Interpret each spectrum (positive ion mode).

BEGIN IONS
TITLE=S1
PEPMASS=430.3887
311.2942 73 C20H39O2+ (loss of C5H13NO2)
312.2974 12
430.3892 100 C25H52NO4+ precursor
END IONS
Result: Tentatively bis(2-hydroxyethyl)-methyl-(2-octadecanoyloxyethyl)azanium, CCCCCCCCCCCCCCCCCC(=O)OCC[N+](C)(CCO)CCO or a related isomer (C25H52NO4, [M]+). Estimated probability 0.62. Retention time: 6.0 min.
Possible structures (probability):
bis(2-hydroxyethyl)-methyl-(2-octadecanoyloxyethyl)azanium, CCCCCCCCCCCCCCCCCC(=O)OCC[N+](C)(CCO)CCO as [M]+, p=0.62
2-(2-prop-2-enoxyethoxy)ethyl octadecanoate, C=CCOCCOCCOC(=O)CCCCCCCCCCCCCCCCC as [M+NH4]+, p=0.04
2-[2-[2-(methylamino)ethoxy]ethoxy]ethyl octadecanoate, CCCCCCCCCCCCCCCCCC(=O)OCCOCCOCCNC as [M+H]+, p=0.03
other, p=0.31

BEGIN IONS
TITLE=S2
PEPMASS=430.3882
95.0848 2
151.0737 3
311.2941 85 C20H39O2+ (loss of C5H13NO2)
312.2992 21
430.3895 100 C25H52NO4+ precursor
END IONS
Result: Tentatively bis(2-hydroxyethyl)-methyl-(2-octadecanoyloxyethyl)azanium, CCCCCCCCCCCCCCCCCC(=O)OCC[N+](C)(CCO)CCO or a related isomer (C25H52NO4, [M]+). Estimated probability 0.61. Retention time: 5.9 min.
Possible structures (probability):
bis(2-hydroxyethyl)-methyl-(2-octadecanoyloxyethyl)azanium, CCCCCCCCCCCCCCCCCC(=O)OCC[N+](C)(CCO)CCO as [M]+, p=0.61
2-(2-prop-2-enoxyethoxy)ethyl octadecanoate, C=CCOCCOCCOC(=O)CCCCCCCCCCCCCCCCC as [M+NH4]+, p=0.04
2-[2-[2-(methylamino)ethoxy]ethoxy]ethyl octadecanoate, CCCCCCCCCCCCCCCCCC(=O)OCCOCCOCCNC as [M+H]+, p=0.03
other, p=0.32

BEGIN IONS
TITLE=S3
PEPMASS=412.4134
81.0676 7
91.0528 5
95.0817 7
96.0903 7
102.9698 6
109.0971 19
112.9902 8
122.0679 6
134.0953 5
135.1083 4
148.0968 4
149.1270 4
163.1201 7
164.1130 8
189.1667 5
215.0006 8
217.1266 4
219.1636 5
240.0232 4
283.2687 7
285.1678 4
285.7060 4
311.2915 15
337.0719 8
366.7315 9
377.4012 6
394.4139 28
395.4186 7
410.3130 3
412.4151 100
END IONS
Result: Tentative composition C26H54NO2+. Retention time: 6.0 min.

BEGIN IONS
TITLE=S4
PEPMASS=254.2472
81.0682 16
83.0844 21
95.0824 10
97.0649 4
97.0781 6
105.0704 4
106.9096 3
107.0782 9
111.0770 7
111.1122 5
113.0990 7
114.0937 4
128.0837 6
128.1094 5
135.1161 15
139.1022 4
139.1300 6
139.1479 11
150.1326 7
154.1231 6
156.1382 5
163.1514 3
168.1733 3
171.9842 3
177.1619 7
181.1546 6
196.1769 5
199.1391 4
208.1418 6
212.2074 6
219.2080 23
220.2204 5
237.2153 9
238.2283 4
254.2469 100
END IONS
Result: Tentative composition C16H32NO+. Retention time: 5.6 min.

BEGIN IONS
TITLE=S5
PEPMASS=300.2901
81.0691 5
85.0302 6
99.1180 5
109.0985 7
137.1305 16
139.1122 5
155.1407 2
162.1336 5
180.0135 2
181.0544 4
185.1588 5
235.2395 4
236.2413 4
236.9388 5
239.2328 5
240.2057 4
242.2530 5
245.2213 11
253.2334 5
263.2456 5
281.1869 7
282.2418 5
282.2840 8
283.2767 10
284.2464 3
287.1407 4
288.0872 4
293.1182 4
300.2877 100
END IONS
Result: Tentative composition C18H38NO2+. Retention time: 5.8 min.

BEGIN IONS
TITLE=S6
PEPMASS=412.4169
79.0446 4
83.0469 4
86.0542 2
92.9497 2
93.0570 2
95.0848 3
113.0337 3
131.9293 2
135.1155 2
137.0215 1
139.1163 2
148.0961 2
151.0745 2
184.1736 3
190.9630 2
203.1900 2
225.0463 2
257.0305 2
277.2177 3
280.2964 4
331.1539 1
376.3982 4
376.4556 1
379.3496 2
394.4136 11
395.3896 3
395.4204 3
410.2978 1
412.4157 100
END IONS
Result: Precursor loses NH3 to 395.3896. Low-mass fragments fit 148.0961 C6H14NO3+, 135.1155 C10H15+, 113.0337 C4H5N2O2+, 95.0848 C7H11+. Retention time: 5.9 min.

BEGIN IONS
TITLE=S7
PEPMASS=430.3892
311.2944 82 C20H39O2+ (loss of C5H13NO2)
312.2962 17
430.3895 100 C25H52NO4+ precursor
END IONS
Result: Tentatively bis(2-hydroxyethyl)-methyl-(2-octadecanoyloxyethyl)azanium, CCCCCCCCCCCCCCCCCC(=O)OCC[N+](C)(CCO)CCO or a related isomer (C25H52NO4, [M]+). Estimated probability 0.62. Retention time: 5.9 min.
Possible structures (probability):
bis(2-hydroxyethyl)-methyl-(2-octadecanoyloxyethyl)azanium, CCCCCCCCCCCCCCCCCC(=O)OCC[N+](C)(CCO)CCO as [M]+, p=0.62
2-(2-prop-2-enoxyethoxy)ethyl octadecanoate, C=CCOCCOCCOC(=O)CCCCCCCCCCCCCCCCC as [M+NH4]+, p=0.04
2-[2-[2-(methylamino)ethoxy]ethoxy]ethyl octadecanoate, CCCCCCCCCCCCCCCCCC(=O)OCCOCCOCCNC as [M+H]+, p=0.03
other, p=0.31

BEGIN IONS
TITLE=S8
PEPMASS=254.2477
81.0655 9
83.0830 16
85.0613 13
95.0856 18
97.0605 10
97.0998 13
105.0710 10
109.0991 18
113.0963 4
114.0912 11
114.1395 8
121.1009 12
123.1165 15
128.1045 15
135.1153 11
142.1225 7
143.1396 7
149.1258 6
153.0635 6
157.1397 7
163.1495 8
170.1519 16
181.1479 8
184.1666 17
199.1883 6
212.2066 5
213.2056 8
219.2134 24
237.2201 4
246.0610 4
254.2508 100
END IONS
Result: Precursor loses NH3 to 237.2201. Low-mass fragments fit 142.1225 C8H16NO+, 123.1165 C9H15+, 114.0912 C6H12NO+, 113.0963 C7H13O+, 95.0856 C7H11+. Retention time: 5.6 min.

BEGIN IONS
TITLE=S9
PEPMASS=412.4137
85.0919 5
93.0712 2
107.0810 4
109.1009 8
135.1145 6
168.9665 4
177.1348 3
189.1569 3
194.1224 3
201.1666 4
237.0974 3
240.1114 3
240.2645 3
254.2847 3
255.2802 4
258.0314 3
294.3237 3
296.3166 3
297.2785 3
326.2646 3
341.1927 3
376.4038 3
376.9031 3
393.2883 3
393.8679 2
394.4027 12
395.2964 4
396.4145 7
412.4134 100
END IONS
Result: Tentative composition C26H54NO2+. Retention time: 5.9 min.

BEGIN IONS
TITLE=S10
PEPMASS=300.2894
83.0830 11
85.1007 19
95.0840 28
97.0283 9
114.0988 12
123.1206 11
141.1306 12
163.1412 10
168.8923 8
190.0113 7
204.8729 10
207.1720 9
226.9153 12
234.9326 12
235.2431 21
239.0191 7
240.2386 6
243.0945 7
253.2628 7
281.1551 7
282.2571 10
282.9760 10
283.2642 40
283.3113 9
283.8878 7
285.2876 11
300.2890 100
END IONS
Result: Composition C18H38NO2+; not identified further. Retention time: 5.8 min.

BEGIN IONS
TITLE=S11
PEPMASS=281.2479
79.0513 7
81.0695 51 C6H9+
82.0796 8
83.0850 7 C6H11+ (loss of C12H22O2)
91.0155 10
95.0842 62 C7H11+ (loss of C11H22O2)
97.1013 11 C7H13+ (loss of C11H20O2)
98.1051 12
107.0790 15
109.1045 17
111.1155 25 C8H15+ (loss of C10H18O2)
120.0912 7
121.0993 7
122.1045 11
123.1182 26
125.0945 7 C8H13O+ (loss of C10H20O)
125.1279 11
130.0887 7
134.1036 6
135.1181 11
137.0918 10
138.1071 8
139.1139 6
139.1429 8
141.1258 100 C9H17O+ (loss of C9H16O)
142.1234 10
147.1207 12
149.1382 8
155.1430 9 C10H19O+ (loss of C8H14O)
161.1333 7
165.1618 9
182.9817 7
188.1359 7
199.1695 7
245.2283 31
263.2322 7
END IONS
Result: Tentative composition C18H33O2+. Estimated probability 0.84. Retention time: 5.7 min.

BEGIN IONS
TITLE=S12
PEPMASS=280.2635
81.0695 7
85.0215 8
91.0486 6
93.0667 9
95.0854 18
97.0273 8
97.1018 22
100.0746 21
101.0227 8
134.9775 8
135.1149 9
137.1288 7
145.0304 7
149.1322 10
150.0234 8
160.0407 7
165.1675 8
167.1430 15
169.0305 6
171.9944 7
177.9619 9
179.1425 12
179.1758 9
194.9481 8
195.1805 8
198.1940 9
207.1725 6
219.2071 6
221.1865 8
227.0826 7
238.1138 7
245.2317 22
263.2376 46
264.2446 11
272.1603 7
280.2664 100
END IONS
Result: Low-mass fragments fit 167.1430 C11H19O+, 149.1322 C11H17+, 95.0854 C7H11+, 81.0695 C6H9+. Retention time: 5.9 min.

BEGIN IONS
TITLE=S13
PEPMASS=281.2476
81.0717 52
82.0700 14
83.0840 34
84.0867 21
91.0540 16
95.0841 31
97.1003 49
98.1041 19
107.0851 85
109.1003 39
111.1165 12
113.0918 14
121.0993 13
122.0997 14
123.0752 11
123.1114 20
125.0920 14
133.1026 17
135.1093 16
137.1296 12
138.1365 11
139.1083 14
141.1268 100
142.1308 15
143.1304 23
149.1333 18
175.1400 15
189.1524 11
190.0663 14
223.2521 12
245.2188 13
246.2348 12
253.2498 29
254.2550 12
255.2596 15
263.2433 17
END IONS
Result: Composition C18H33O2+; not identified further. Retention time: 5.7 min.

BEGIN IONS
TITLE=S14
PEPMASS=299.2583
81.0695 22 C6H9+
83.0847 33 C6H11+
95.0841 22 C7H11+
97.0996 26
107.0842 14 C8H11+ (loss of C10H24O3)
109.0992 21
111.0803 5 C7H11O+ (loss of C11H24O2)
111.1156 29 C8H15+ (loss of C10H20O3)
121.1009 8 C9H13+ (loss of C9H22O3)
123.1150 31
125.1305 11
133.1026 8
137.1340 7
141.1265 100 C9H17O+ (loss of C9H18O2)
142.1300 13
147.1146 6
151.1093 7
151.1486 7
161.1316 6 C12H17+ (loss of C6H18O3)
165.1284 8
169.1553 5
175.1492 5
179.1413 13
179.1786 10 C13H23+ (loss of C5H12O3)
193.1569 5
199.1674 6 C12H23O2+ (loss of C6H12O)
235.2420 11 C17H31+ (loss of CH2O2 + H2O)
245.2262 32 C18H29+ (loss of 3 H2O)
246.2297 7
253.2519 61 C17H33O+ (loss of CH2O2)
254.2572 14
263.2363 33 C18H31O+ (loss of 2 H2O)
264.2427 7
281.2475 26
282.2495 7
299.2579 70 C18H35O3+ precursor
END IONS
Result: C18H35O3+; most likely C18H34O3 as [M+H]+. No structure assigned. Likely class: Fatty Acyls. Estimated probability 0.89. Retention time: 5.7 min.
Possible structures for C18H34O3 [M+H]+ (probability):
10-Oxooctadecanoic acid, CCCCCCCCC(=O)CCCCCCCCC(=O)O, p=0.26
FA 18:1+1O, CCCCCCCCC1OC1CCCCCCCC(=O)O, p=0.05
other, p=0.69

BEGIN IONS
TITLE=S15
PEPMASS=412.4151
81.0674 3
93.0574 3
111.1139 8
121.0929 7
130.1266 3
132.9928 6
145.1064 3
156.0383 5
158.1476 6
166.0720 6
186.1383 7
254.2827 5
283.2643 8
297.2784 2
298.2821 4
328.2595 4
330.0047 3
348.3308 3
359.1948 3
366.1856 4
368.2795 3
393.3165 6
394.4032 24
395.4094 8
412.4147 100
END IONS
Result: Tentative composition C26H54NO2+. Retention time: 5.7 min.

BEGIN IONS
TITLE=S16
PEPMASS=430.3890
85.1026 3
311.2932 100 C20H39O2+ (loss of C5H13NO2)
312.3007 13
313.3005 3
430.3894 61 C25H52NO4+ precursor
END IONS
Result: Tentatively bis(2-hydroxyethyl)-methyl-(2-octadecanoyloxyethyl)azanium, CCCCCCCCCCCCCCCCCC(=O)OCC[N+](C)(CCO)CCO or a related isomer (C25H52NO4, [M]+). Estimated probability 0.62. Retention time: 6.0 min.
Possible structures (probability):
bis(2-hydroxyethyl)-methyl-(2-octadecanoyloxyethyl)azanium, CCCCCCCCCCCCCCCCCC(=O)OCC[N+](C)(CCO)CCO as [M]+, p=0.62
2-(2-prop-2-enoxyethoxy)ethyl octadecanoate, C=CCOCCOCCOC(=O)CCCCCCCCCCCCCCCCC as [M+NH4]+, p=0.04
2-[2-[2-(methylamino)ethoxy]ethoxy]ethyl octadecanoate, CCCCCCCCCCCCCCCCCC(=O)OCCOCCOCCNC as [M+H]+, p=0.03
other, p=0.31

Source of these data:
Sample origin: Homo sapiens
Acquired on: maXis
Study design: Fecal samples from a twin cohort were analysed by untargeted LC-MS to find non-invasive biomarkers of disease severity in non-alcoholic fatty liver disease. Healthy participants are compared with people with liver cirrhosis.
Clinical group: healthy
Extract: methanol-water (1:1)
Material: feces
Method: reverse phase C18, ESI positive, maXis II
Study: twin study
